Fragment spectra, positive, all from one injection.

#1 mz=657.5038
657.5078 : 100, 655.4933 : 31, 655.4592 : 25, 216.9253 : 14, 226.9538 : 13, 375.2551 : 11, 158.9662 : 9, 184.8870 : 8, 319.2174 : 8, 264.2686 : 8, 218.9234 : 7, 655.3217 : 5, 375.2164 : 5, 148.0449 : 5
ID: Tentative composition C39H70NaO6+. This scan alone may not settle the call. Eluted at 538 s.

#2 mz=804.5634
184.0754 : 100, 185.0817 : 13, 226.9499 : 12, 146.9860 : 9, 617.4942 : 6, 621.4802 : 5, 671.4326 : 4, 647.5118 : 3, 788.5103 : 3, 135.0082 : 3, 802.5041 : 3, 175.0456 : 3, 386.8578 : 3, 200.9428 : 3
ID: Tentative composition C45H84KNO6P+. This ion alone may not settle the call. (p = 0.66). Eluted at 539 s.

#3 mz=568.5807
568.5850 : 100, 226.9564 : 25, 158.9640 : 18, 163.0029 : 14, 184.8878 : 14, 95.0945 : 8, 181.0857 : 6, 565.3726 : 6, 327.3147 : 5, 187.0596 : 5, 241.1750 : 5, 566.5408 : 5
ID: Reads as inorganic or metal-containing ion. This scan alone may not settle the call. (p = 0.69). Eluted at 539 s.

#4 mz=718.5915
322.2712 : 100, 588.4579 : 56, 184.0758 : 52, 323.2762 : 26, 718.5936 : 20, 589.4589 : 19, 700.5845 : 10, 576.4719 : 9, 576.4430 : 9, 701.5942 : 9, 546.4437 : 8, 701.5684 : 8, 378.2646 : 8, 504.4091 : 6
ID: Ranked ion formulas (unconfirmed): C39H80N3O8+ 0.15. Neutral losses: H2O to 700.5845. Eluted at 540 s.

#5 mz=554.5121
264.2686 : 100 C18H34N+, 252.2701 : 26 C17H34N+, 265.2740 : 21, 282.2780 : 12, 551.6323 : 8, 253.2754 : 5, 283.2786 : 5, 552.6291 : 4, 272.2616 : 2, 95.0919 : 2, 158.9642 : 2, 518.4800 : 1, 551.5280 : 1, 253.2439 : 1
ID: Tentative composition C34H68NO4+. This ion alone may not settle the call. (p = 0.77). Eluted at 542 s.

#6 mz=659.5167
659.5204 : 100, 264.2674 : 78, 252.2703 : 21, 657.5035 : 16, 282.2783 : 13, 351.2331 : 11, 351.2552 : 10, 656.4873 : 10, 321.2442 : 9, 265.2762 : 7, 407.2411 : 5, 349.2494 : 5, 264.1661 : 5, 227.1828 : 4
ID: Tentative composition C39H72NaO6+. This scan alone may not settle the call. Eluted at 550 s.

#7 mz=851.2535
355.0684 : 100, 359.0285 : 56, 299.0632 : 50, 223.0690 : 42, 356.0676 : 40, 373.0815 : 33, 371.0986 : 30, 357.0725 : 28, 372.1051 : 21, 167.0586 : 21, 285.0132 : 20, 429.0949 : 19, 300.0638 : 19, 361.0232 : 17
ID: Reads as siloxane background ion. (p = 0.95). Eluted at 555 s.

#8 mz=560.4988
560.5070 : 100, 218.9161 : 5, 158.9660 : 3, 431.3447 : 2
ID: Reads as inorganic or metal-containing ion. This scan alone may not settle the call. (p = 0.77). Eluted at 558 s.

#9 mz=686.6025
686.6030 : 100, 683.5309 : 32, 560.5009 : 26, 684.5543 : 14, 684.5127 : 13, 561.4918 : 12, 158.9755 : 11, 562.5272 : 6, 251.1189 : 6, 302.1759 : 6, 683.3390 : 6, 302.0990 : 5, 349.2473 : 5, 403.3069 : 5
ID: Reads as inorganic or metal-containing ion. This scan alone may not settle the call. (p = 0.78). Eluted at 566 s.

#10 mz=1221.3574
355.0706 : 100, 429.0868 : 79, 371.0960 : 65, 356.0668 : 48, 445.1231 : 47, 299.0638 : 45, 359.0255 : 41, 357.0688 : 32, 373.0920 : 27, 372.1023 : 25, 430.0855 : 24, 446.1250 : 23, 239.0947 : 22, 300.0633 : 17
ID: Reads as siloxane background ion. (p = 0.95). Eluted at 566 s.

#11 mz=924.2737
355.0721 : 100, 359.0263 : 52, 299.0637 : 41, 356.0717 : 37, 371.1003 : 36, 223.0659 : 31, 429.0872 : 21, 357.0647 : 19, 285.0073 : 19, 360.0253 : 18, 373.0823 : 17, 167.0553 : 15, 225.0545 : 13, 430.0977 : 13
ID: Reads as siloxane background ion. (p = 0.95). Eluted at 578 s.

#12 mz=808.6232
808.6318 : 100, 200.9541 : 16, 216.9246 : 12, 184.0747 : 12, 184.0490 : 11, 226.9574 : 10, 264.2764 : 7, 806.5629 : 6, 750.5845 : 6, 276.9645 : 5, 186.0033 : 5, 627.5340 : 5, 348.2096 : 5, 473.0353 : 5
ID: Tentative composition C47H87NO7P+. This scan alone may not settle the call. Eluted at 583 s.

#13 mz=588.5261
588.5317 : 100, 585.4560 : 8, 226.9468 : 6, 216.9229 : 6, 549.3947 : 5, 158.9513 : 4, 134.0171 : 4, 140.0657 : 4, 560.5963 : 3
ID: Tentative composition C36H71NNaO3+. This ion alone may not settle the call. Eluted at 591 s.

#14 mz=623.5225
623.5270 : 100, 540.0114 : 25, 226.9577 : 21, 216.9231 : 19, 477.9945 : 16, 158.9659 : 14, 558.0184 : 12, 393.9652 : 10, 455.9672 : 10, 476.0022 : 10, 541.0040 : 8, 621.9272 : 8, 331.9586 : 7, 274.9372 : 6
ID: Reads as inorganic or metal-containing ion. This scan alone may not settle the call. (p = 0.73). Eluted at 602 s.

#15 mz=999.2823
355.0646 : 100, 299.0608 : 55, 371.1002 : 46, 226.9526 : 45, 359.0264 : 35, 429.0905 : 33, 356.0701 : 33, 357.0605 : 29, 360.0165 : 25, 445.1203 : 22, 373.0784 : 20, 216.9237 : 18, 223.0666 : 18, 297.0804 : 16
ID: Reads as siloxane background ion. This scan alone may not settle the call. (p = 0.93). Eluted at 606 s.

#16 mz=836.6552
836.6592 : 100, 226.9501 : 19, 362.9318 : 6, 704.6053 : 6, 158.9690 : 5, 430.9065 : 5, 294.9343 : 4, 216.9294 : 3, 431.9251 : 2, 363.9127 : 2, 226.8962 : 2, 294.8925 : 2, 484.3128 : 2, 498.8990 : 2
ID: Tentative composition C49H91NO7P+. This scan alone may not settle the call. Eluted at 625 s.

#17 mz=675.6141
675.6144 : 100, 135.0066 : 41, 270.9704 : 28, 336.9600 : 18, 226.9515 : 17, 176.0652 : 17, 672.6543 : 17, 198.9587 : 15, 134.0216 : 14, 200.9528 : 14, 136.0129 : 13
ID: Reads as inorganic or metal-containing ion. This scan alone may not settle the call. (p = 0.75). Eluted at 689 s.

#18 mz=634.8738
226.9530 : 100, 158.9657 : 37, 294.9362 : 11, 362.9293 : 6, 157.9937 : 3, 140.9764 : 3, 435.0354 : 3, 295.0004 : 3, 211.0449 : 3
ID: Reads as inorganic or metal-containing ion. (p = 0.80). Eluted at 724 s.

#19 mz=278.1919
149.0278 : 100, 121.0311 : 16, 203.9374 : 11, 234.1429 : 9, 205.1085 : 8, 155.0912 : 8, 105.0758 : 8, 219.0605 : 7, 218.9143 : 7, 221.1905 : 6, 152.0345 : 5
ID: Ranked ion formulas (unconfirmed): C20H24N+ 0.51. The first would be C20H23N as [M+H]+. Eluted at 803 s.

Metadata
Source given for the study: animalia
Mass spectrometer: maXis
Preparation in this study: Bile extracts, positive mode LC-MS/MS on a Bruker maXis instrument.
Method: positive mode LC-MS/MS, maXis
Material: bile
Title: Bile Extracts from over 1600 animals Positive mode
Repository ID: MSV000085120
